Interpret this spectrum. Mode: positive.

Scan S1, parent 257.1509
67.055	100	C5H7+
105.070	95	C8H9+
229.086	65
-> Ion formula probably C15H22NaO2+. This ion alone may not settle the call.
